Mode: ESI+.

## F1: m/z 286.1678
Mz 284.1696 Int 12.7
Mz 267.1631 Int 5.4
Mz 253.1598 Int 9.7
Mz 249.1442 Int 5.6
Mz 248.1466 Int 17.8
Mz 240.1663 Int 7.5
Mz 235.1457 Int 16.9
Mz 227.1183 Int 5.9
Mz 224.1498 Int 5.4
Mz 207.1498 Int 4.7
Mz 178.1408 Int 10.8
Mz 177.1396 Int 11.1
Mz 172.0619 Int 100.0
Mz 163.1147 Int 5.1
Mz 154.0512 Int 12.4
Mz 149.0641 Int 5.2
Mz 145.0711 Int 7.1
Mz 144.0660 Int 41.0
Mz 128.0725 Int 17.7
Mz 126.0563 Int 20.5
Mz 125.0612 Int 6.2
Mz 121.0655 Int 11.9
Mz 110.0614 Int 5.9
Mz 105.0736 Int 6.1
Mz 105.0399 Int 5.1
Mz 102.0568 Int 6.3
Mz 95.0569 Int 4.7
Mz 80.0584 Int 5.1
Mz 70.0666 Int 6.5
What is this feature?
Ion formula probably C14H24NO5+. This scan alone may not settle the call. Estimated probability 0.69. tR 166 s.
Peak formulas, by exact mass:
  70.0666: C4H8N+
  102.0568: C4H8NO2+
  110.0614: C6H8NO+
  121.0655: C8H9O+
  125.0612: C7H9O2+
  126.0563: C6H8NO2+
  128.0725: C6H10NO2+
  144.0660: C6H10NO3+
  154.0512: C7H8NO3+
  172.0619: C7H10NO4+

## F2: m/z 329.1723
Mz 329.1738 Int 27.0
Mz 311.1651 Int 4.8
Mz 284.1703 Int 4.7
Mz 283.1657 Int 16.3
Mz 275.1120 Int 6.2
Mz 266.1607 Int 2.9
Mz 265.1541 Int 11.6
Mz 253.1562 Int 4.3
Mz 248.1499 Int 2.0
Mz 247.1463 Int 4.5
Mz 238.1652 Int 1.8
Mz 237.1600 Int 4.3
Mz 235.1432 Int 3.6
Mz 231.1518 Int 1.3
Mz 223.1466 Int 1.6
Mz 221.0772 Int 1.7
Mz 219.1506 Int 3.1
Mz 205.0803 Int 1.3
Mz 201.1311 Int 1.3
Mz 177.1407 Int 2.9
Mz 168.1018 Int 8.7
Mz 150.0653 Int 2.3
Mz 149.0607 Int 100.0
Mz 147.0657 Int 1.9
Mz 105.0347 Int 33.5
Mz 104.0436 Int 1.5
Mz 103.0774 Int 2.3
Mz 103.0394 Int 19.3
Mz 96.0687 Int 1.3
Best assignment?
Ranked ion formulas (unconfirmed): C15H25N2O6+ 0.77. If right, neutral C15H24N2O6, [M+H]+. Assuming C15H25N2O6+: assigned ions: 311.1651 C15H23N2O5+, 283.1657 C14H23N2O4+, 265.1541 C14H21N2O3+, 253.1562 C13H21N2O3+, 247.1463 C14H19N2O2+, 237.1600 C13H21N2O2+, 168.1018 C9H14NO2+, 149.0607 C9H9O2+, 105.0347 C7H5O+, 103.0394 C4H7O3+. Precursor loses CH2O2 to 283.1657, CH2O2 + H2O to 265.1541. tR 135 s.

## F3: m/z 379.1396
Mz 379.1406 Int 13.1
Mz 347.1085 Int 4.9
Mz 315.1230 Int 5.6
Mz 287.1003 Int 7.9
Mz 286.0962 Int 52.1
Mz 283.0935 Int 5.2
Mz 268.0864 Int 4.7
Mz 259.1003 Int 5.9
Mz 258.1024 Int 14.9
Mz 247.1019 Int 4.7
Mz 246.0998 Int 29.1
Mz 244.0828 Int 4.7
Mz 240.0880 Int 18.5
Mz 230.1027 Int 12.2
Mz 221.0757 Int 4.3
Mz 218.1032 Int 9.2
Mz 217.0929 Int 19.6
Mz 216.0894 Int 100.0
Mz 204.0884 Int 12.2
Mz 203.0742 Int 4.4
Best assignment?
Likely formula C15H18N6O6 ([M+H]+, ion C15H19N6O6+). Estimated probability 0.89. tR 135 s.
Peak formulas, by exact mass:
  258.1024: C12H12N5O2+
  268.0864: C13H10N5O2+
  286.0962: C13H12N5O3+
  315.1230: C14H15N6O3+
  347.1085: C14H15N6O5+
  379.1406: precursor
Candidates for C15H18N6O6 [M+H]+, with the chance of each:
  COC(=O)NC(C(=O)O)C(O)Cc1c(C)nc2n(C)c3nc[nH]c3c(=O)n12 (in silico): 0.22
  something else: 0.78

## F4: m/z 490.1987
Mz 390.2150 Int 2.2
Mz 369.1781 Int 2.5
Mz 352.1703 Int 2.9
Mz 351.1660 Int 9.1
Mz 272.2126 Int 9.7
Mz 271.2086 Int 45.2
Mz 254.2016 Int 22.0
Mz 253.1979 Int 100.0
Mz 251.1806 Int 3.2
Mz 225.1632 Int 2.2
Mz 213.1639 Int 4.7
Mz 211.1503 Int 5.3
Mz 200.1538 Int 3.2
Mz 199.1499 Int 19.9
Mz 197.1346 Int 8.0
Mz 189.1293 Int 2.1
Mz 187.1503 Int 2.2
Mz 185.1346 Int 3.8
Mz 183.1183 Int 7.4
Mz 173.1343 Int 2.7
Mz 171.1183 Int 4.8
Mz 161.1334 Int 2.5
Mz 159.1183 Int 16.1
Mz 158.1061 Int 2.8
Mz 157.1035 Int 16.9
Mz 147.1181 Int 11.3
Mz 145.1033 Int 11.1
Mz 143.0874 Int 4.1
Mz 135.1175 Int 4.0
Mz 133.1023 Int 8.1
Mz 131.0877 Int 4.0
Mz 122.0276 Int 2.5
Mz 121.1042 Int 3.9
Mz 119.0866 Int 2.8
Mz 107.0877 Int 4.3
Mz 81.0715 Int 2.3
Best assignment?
Ranked ion formulas (unconfirmed): C21H32NO12+ 0.09. tR 182 s.

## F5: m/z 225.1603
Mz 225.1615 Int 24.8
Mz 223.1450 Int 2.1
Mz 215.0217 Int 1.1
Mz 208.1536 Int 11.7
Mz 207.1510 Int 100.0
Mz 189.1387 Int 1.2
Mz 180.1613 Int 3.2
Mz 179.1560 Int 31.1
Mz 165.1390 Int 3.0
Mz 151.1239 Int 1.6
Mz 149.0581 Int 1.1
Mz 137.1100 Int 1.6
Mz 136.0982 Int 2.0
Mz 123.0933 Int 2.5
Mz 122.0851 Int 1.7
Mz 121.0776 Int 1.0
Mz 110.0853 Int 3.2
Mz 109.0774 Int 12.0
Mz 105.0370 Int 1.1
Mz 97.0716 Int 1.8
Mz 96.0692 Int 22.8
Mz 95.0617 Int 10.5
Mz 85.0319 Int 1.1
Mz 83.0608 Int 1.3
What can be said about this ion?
[M+H]+ of C12H20N2O2; best candidate, uncertain: 8-(1-methylimidazol-2-yl)octanoic acid, Cn1ccnc1CCCCCCCC(=O)O. Likely class: Fatty Acyls. Estimated probability 0.50. tR 166 s.
Peak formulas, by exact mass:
  95.0617: C5H7N2+
  109.0774: C6H9N2+
  179.1560: C11H19N2+
  207.1510: C12H19N2O+
  225.1615: precursor
Candidates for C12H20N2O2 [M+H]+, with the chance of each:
  8-(1-methylimidazol-2-yl)octanoic acid, Cn1ccnc1CCCCCCCC(=O)O: 0.50
  something else: 0.50

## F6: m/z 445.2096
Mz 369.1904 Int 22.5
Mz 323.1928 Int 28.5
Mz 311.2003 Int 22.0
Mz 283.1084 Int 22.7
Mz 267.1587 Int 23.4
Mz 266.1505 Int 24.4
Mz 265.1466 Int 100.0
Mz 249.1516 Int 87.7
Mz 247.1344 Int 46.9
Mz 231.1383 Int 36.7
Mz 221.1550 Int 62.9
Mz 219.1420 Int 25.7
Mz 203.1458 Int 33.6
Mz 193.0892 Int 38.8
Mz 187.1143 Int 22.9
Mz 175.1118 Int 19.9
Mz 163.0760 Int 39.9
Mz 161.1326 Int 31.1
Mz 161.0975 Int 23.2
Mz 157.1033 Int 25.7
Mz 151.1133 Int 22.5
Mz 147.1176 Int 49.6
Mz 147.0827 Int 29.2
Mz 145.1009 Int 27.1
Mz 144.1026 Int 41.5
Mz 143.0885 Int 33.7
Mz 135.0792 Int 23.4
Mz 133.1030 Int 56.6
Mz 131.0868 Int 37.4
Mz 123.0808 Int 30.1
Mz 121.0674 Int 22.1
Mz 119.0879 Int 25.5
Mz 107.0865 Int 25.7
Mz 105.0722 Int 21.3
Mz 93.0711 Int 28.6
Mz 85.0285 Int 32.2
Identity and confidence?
Likely formula C21H32O10 ([M+H]+, ion C21H33O10+). Estimated probability 0.82. tR 176 s.
Peak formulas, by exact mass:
  85.0285: C4H5O2+
  93.0711: C7H9+
  105.0722: C8H9+
  107.0865: C8H11+
  119.0879: C9H11+
  123.0808: C8H11O+
  131.0868: C10H11+
  133.1030: C10H13+
  145.1009: C11H13+
  147.0827: C10H11O+
  147.1176: C11H15+
  151.1133: C10H15O+
  157.1033: C12H13+
  161.0975: C11H13O+
  161.1326: C12H17+
  163.0760: C10H11O2+
  175.1118: C12H15O+
  187.1143: C13H15O+
  193.0892: C11H13O3+
  203.1458: C14H19O+
  221.1550: C14H21O2+
  231.1383: C15H19O2+
  247.1344: C15H19O3+
  249.1516: C15H21O3+
  265.1466: C15H21O4+
  267.1587: C15H23O4+
  369.1904: C19H29O7+

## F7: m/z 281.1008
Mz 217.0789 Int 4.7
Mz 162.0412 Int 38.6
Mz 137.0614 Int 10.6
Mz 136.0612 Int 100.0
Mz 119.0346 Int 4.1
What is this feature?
[M+H]+ of C10H12N6O4; best candidate, uncertain: 3-hydroxy-2-(7H-purin-6-ylcarbamoylamino)butanoic acid, CC(O)C(NC(=O)Nc1ncnc2nc[nH]c12)C(=O)O. Estimated probability 0.65. tR 61 s.
Peak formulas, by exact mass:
  162.0412: C6H4N5O+
Candidates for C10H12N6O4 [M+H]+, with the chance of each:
  3-hydroxy-2-(7H-purin-6-ylcarbamoylamino)butanoic acid, CC(O)C(NC(=O)Nc1ncnc2nc[nH]c12)C(=O)O: 0.65
  something else: 0.35

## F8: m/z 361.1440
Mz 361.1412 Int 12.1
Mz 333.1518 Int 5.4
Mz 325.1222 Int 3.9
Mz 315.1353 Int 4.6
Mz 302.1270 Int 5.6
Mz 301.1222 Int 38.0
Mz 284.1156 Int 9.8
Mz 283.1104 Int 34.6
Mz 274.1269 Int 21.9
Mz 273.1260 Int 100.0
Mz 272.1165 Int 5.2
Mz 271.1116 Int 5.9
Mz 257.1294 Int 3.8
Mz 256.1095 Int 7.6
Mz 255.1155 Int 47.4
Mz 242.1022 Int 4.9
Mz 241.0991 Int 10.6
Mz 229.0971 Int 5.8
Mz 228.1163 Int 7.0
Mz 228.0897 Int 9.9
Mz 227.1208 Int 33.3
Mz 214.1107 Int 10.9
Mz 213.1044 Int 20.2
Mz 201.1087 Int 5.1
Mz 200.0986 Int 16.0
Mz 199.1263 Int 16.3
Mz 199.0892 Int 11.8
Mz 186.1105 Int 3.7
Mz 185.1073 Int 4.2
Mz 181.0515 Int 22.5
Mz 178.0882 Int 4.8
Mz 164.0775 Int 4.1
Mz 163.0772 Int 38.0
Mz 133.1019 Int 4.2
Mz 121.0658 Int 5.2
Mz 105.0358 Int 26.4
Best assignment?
Ion formula probably C18H21N2O6+. Estimated probability 0.68. tR 189 s.
Peak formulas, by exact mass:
  105.0358: C7H5O+
  121.0658: C8H9O+
  133.1019: C10H13+
  163.0772: C10H11O2+
  178.0882: C10H12NO2+
  181.0515: C9H9O4+
  185.1073: C12H13N2+
  199.0892: C12H11N2O+
  199.1263: C13H15N2+
  213.1044: C13H13N2O+
  227.1208: C14H15N2O+
  228.0897: C10H14NO5+
  229.0971: C13H13N2O2+
  241.0991: C14H13N2O2+
  255.1155: C15H15N2O2+
  271.1116: C15H15N2O3+
  273.1260: C15H17N2O3+
  283.1104: C16H15N2O3+
  301.1222: C16H17N2O4+
  315.1353: C17H19N2O4+
  361.1412: precursor
Candidates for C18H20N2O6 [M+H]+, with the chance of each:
  Cc1c(C=O)[nH]c(-c2[nH]c(C=O)c(C)c2CCC(=O)O)c1CCC(=O)O (in silico): 0.11
  something else: 0.89

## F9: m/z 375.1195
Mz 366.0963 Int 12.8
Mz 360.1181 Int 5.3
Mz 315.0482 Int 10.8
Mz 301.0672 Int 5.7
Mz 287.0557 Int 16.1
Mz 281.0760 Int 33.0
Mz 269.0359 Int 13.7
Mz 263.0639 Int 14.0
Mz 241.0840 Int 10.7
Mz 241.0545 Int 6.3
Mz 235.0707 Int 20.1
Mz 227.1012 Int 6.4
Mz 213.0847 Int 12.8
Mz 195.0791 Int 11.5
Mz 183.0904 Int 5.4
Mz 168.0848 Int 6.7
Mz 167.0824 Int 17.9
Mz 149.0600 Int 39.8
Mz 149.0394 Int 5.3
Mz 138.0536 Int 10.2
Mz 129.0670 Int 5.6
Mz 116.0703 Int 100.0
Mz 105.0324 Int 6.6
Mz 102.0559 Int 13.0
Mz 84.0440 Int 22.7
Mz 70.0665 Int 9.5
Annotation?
Fragments with one fitting formula: 116.0703 C5H10NO2+, 102.0559 C4H8NO2+, 70.0665 C4H8N+. tR 51 s.

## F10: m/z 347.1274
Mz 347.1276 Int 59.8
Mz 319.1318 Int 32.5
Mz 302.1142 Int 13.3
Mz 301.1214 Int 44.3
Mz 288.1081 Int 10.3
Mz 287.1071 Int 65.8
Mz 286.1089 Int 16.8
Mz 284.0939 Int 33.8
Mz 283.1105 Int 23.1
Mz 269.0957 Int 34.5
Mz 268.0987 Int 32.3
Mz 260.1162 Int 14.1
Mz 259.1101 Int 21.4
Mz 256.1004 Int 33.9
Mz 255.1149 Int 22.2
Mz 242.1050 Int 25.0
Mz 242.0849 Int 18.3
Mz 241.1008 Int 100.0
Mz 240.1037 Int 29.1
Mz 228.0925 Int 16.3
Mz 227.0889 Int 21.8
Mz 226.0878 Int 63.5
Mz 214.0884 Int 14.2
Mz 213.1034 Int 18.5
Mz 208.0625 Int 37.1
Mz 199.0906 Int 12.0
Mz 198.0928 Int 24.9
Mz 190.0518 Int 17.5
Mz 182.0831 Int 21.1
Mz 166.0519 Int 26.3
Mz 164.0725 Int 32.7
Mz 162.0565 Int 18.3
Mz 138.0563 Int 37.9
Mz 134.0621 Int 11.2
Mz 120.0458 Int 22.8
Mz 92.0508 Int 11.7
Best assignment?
Likely formula C17H18N2O6 ([M+H]+, ion C17H19N2O6+). Estimated probability 0.76. tR 168 s.
Peak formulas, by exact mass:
  92.0508: C6H6N+
  120.0458: C7H6NO+
  134.0621: C8H8NO+
  138.0563: C7H8NO2+
  162.0565: C9H8NO2+
  164.0725: C9H10NO2+
  166.0519: C8H8NO3+
  182.0831: C9H12NO3+
  190.0518: C10H8NO3+
  198.0928: C13H12NO+
  208.0625: C10H10NO4+
  213.1034: C13H13N2O+
  214.0884: C13H12NO2+
  226.0878: C14H12NO2+
  240.1037: C15H14NO2+
  241.1008: C14H13N2O2+
  242.0849: C14H12NO3+
  255.1149: C15H15N2O2+
  256.1004: C15H14NO3+
  259.1101: C14H15N2O3+
  268.0987: C16H14NO3+
  269.0957: C15H13N2O3+
  283.1105: C16H15N2O3+
  284.0939: C16H14NO4+
  286.1089: C16H16NO4+
  287.1071: C15H15N2O4+
  301.1214: C16H17N2O4+
  319.1318: C16H19N2O5+
  347.1276: precursor

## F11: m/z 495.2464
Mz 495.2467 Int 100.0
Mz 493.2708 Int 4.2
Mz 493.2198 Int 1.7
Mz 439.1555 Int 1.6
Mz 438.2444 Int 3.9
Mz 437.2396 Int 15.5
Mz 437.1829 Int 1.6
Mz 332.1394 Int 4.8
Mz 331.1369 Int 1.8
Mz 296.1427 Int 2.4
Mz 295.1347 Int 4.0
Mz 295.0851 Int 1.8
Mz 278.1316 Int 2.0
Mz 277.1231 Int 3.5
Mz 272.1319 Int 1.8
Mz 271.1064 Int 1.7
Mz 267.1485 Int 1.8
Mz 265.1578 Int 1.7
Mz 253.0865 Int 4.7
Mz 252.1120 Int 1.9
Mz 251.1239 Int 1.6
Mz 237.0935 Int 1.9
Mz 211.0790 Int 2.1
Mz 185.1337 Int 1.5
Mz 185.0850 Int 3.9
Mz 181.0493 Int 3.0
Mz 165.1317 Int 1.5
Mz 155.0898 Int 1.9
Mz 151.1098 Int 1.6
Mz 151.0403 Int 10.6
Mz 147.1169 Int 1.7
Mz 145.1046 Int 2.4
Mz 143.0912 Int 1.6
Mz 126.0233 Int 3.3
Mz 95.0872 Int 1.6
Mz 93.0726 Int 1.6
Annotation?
Ion formula probably C20H40NaO12+. This scan alone may not settle the call. Estimated probability 0.73. tR 190 s.
Peak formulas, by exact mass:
  95.0872: C7H11+
  151.0403: C8H7O3+
  151.1098: C8H16NaO+
  185.1337: C14H17+
  211.0790: C14H11O2+
  237.0935: C16H13O2+
  271.1064: C9H19O9+
  331.1369: C13H24NaO8+
  495.2467: precursor

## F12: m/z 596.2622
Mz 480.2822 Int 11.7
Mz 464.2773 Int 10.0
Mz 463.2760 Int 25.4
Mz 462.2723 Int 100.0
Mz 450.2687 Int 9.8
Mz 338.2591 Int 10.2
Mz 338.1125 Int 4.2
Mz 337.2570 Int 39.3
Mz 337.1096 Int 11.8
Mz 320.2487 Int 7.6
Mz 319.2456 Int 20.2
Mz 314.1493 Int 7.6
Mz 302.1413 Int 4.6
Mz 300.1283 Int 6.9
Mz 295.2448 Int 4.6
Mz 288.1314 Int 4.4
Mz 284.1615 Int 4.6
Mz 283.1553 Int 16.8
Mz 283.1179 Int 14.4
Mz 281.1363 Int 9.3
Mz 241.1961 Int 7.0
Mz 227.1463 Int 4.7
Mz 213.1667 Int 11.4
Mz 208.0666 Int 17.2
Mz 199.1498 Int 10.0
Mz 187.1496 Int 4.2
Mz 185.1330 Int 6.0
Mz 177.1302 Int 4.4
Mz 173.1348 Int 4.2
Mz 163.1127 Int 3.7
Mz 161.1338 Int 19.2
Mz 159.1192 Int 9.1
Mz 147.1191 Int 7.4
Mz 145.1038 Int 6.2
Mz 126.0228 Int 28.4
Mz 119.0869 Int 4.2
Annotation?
Tentatively 3-Sulfocholyltaurine, CC(CCC(=O)NCCS(=O)(=O)O)C1CCC2C3C(O)CC4CC(OS(=O)(=O)O)CCC4(C)C3CC(O)C12C or a related isomer (C26H45NO10S2, [M+H]+). Likely class: Steroids and steroid derivatives. Estimated probability 0.52. tR 176 s.
Peak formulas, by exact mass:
  119.0869: C9H11+
  126.0228: C2H8NO3S+
  147.1191: C11H15+
  161.1338: C12H17+
  185.1330: C14H17+
  187.1496: C14H19+
  199.1498: C15H19+
  208.0666: C7H14NO4S+
  241.1961: C18H25+
Candidates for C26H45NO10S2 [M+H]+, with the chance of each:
  3-Sulfocholyltaurine, CC(CCC(=O)NCCS(=O)(=O)O)C1CCC2C3C(O)CC4CC(OS(=O)(=O)O)CCC4(C)C3CC(O)C12C: 0.34
  CC(CCC(=O)NCCS(=O)(=O)O)C1CCC2C3C(OS(=O)(=O)O)CC4CC(O)CCC4(C)C3CC(O)C12C: 0.13
  CC(CCC(=O)NCCS(=O)(=O)O)C1CCC2C3C(OS(=O)(=O)O)C(O)C4CC(O)CCC4(C)C3CCC12C: 0.06
  something else: 0.47

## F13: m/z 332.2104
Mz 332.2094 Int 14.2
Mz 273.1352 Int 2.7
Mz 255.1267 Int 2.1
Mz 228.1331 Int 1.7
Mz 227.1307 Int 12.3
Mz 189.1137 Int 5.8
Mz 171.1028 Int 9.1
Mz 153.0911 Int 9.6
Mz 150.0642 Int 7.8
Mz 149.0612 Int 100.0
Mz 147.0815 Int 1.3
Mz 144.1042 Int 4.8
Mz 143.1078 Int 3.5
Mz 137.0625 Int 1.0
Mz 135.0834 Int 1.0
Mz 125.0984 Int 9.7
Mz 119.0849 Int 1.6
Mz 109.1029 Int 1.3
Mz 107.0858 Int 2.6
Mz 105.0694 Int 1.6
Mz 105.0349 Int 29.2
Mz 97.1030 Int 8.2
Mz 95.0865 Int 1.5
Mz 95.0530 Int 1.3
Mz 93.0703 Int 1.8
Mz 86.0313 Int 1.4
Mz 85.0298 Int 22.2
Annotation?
Ion formula C16H30NO6+; adduct and structure open. This scan alone may not settle the call. Estimated probability 0.97. tR 183 s.
Peak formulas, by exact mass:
  85.0298: C4H5O2+
  97.1030: C7H13+
  105.0349: C7H5O+
  125.0984: C8H13O+
  144.1042: C7H14NO2+
  149.0612: C9H9O2+
  153.0911: C9H13O2+
  171.1028: C9H15O3+
  189.1137: C9H17O4+
  227.1307: C12H19O4+
  332.2094: precursor

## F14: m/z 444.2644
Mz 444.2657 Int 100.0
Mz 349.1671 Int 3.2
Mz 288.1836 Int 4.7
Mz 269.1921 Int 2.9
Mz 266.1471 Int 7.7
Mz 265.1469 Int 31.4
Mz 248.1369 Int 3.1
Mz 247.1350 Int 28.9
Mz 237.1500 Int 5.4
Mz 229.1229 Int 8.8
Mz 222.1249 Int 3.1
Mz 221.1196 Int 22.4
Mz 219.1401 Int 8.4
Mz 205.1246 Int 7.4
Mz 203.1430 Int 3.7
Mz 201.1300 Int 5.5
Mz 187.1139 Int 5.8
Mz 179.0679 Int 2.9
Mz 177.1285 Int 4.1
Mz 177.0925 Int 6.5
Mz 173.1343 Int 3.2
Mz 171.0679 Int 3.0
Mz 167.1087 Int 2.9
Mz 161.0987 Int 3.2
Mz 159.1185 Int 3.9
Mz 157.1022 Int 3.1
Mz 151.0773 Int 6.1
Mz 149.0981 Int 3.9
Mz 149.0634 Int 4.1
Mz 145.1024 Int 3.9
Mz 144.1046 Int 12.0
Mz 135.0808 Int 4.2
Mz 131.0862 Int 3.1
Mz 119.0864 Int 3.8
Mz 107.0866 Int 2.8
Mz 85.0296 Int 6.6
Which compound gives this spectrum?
Fragments with one fitting formula: 144.1046 C7H14NO2+, 107.0866 C8H11+, 85.0296 C4H5O2+. tR 172 s.

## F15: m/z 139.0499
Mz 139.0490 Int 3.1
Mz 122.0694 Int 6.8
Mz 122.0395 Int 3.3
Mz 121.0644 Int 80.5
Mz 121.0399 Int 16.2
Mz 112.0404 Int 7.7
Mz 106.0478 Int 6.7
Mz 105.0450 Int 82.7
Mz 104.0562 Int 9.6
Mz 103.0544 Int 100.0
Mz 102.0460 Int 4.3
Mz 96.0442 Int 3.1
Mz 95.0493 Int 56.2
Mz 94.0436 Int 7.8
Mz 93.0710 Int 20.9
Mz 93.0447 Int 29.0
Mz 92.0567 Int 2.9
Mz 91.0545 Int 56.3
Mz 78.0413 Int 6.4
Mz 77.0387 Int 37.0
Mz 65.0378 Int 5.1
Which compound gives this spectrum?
Likely formula C6H6N2O2 ([M+H]+, ion C6H7N2O2+). Some main peaks are unassigned, so the spectrum may be mixed. tR 21 s.

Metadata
Organism: Homo sapiens
Instrument: maXis
Study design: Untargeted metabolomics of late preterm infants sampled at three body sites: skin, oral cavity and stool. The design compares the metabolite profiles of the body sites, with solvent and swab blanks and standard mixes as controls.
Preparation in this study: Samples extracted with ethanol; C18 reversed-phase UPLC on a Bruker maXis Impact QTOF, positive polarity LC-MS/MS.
Method: C18 RP-UPLC maXis Impact positive mode
Clinical group: healthy late preterm infant
Material: feces
Accession: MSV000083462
